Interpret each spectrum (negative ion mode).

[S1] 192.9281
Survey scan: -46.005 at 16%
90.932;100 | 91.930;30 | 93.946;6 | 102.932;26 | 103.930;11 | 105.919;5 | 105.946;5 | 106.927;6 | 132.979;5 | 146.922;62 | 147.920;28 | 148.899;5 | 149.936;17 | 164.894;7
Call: Reads as inorganic or metal-containing ion. (p = 0.80). RT 22.1 min. Energy setting: 21.5.

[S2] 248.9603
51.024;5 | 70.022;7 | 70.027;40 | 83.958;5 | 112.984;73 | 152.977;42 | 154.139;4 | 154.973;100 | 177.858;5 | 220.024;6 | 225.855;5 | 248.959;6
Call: Reads as inorganic or metal-containing ion. (p = 0.80). RT 22.1 min. Energy setting: 21.5.

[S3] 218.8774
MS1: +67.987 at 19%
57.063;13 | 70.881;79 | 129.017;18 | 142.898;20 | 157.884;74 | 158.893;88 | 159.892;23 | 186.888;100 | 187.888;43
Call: Reads as inorganic or metal-containing ion. (p = 0.80). RT 22.1 min. Energy setting: 21.5.

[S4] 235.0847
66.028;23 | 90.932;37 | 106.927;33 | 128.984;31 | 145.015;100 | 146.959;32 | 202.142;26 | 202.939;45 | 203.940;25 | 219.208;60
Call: Reads as inorganic or metal-containing ion. This scan alone may not settle the call. (p = 0.78). RT 22.1 min. Energy setting: 21.5.

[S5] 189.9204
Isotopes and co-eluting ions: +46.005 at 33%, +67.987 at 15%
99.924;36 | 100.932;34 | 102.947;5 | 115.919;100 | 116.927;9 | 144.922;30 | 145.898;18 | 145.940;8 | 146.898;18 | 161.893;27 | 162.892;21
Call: Reads as inorganic or metal-containing ion. (p = 0.80). RT 22.1 min. Energy setting: 21.5.

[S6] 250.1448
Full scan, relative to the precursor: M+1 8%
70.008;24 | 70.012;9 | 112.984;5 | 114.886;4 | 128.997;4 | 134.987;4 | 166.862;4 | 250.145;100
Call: Reads as inorganic or metal-containing ion. This scan alone may not settle the call. (p = 0.78). RT 22.1 min. Energy setting: 21.5.

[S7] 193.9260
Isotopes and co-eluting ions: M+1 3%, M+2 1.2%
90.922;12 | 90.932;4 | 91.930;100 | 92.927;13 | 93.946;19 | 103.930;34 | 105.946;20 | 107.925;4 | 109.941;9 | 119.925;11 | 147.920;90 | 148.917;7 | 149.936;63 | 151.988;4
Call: Reads as inorganic or metal-containing ion. (p = 0.80). RT 22.1 min. Energy setting: 21.5.

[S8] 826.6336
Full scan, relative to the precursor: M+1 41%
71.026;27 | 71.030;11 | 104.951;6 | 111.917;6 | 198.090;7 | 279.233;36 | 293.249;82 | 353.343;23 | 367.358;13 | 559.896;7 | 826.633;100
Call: Probably PE 42:2, C47H90NO8P, as [M-H]-. (p = 0.85). RT 22.1 min. Energy setting: 21.5.

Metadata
Organism: Solanum lycopersicum
MS platform: Thermo Q Exactive Plus Orbitrap
Preparation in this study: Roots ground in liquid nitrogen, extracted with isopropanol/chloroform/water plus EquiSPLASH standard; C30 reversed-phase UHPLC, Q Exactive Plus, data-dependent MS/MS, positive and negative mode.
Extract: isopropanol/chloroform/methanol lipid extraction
Material: roots
Method: C30 reversed phase, negative mode
Strain: Moneymaker
Treatment: control (no waterlogging)
Study: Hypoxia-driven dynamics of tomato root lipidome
